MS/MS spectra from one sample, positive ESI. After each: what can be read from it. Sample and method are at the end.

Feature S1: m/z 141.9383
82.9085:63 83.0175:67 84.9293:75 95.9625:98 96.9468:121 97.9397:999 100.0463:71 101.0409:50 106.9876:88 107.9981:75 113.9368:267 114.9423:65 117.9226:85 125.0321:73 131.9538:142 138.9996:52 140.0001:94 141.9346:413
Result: Reads as inorganic or metal-containing ion. Elutes at 56 s.

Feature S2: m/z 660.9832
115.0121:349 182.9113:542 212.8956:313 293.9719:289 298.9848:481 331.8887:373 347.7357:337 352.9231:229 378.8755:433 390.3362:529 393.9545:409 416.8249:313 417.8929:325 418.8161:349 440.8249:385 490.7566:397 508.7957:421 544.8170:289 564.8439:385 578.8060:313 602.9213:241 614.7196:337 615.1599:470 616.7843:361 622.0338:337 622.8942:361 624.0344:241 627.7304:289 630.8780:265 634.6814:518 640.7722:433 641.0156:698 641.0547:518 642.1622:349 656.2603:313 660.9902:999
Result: Reads as inorganic or metal-containing ion. Elutes at 110 s.

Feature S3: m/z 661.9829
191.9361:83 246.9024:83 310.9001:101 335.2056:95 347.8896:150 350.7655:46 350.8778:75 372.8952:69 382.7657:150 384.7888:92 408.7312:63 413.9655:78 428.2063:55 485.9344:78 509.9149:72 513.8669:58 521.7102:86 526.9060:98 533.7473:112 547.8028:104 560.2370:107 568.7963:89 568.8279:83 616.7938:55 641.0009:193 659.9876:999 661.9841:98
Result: Reads as inorganic or metal-containing ion. Elutes at 86 s.

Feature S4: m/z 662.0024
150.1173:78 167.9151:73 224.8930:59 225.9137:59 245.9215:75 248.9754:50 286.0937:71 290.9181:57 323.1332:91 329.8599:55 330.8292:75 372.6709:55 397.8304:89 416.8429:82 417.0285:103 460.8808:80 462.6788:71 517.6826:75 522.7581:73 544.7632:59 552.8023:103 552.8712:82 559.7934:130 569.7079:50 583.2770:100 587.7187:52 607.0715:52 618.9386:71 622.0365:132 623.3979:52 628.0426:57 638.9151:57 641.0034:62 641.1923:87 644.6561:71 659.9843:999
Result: Reads as inorganic or metal-containing ion. Elutes at 100 s.

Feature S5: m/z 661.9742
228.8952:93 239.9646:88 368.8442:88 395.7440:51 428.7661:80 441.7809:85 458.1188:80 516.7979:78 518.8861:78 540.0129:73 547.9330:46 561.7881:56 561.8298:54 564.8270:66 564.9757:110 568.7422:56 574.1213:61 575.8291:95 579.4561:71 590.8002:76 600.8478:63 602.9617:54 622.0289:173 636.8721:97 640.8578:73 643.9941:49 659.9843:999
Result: Reads as inorganic or metal-containing ion. Elutes at 91 s.

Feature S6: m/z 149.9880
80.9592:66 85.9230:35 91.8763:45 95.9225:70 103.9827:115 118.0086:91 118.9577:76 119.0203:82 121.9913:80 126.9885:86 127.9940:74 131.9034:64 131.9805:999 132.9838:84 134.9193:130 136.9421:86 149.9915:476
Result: Reads as inorganic or metal-containing ion. Elutes at 42 s.

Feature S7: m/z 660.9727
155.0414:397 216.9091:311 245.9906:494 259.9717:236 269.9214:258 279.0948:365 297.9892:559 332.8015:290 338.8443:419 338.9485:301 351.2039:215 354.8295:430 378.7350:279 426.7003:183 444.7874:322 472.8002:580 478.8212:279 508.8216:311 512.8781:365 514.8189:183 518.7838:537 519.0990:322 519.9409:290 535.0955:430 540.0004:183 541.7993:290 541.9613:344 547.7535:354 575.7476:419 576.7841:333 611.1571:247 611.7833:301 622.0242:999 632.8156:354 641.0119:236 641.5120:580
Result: Reads as inorganic or metal-containing ion. Elutes at 87 s.

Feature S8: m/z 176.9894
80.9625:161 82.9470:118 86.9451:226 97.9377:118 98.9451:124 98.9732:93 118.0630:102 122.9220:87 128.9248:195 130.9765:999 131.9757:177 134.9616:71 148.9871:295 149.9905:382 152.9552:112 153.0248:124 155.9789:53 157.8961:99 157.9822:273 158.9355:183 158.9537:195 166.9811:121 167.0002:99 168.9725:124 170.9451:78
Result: Reads as inorganic or metal-containing ion. Elutes at 65 s.

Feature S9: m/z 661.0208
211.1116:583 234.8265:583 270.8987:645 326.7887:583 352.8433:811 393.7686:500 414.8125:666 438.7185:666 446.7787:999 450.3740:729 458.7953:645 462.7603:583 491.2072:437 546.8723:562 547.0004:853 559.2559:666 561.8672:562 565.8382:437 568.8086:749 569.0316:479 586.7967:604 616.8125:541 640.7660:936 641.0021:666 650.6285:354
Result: Reads as inorganic or metal-containing ion. Elutes at 61 s.

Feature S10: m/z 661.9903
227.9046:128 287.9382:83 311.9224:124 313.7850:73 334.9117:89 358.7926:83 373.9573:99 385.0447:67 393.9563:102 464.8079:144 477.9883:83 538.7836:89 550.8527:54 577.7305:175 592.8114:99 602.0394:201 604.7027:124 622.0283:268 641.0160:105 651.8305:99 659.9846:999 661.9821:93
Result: Reads as inorganic or metal-containing ion. Elutes at 48 s.

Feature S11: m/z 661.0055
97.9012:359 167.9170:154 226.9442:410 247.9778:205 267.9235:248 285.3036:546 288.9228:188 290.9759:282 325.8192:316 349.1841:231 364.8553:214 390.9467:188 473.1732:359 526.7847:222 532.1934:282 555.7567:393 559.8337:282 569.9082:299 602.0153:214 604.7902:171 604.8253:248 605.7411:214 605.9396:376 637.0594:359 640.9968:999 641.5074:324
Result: Reads as inorganic or metal-containing ion. Elutes at 33 s.

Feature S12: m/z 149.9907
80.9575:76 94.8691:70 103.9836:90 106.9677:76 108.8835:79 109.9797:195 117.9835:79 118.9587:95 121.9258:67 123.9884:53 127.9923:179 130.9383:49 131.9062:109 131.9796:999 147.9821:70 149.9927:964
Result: Reads as inorganic or metal-containing ion. This scan alone may not settle the call. Elutes at 33 s.

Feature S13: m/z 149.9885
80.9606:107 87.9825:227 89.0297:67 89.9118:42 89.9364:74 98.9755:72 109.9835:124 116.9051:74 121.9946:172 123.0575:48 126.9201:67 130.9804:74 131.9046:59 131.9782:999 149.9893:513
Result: Reads as inorganic or metal-containing ion. Elutes at 70 s.

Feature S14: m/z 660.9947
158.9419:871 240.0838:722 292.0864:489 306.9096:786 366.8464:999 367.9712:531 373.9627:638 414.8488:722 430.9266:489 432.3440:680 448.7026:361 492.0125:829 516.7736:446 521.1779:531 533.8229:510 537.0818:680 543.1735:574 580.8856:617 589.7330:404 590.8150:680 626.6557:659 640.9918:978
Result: Reads as inorganic or metal-containing ion. Elutes at 35 s.

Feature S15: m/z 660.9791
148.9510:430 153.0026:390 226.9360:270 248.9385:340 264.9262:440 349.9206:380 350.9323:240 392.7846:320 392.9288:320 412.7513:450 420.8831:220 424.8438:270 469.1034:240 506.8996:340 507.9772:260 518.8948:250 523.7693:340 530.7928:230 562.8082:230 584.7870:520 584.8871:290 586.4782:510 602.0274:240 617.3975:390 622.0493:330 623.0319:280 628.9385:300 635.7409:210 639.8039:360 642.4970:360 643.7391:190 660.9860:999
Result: Reads as inorganic or metal-containing ion. Elutes at 53 s.

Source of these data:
Instrument: maXis
Run type: blank
Project: 20200205 FecalKit LCMS Evaluation
Repository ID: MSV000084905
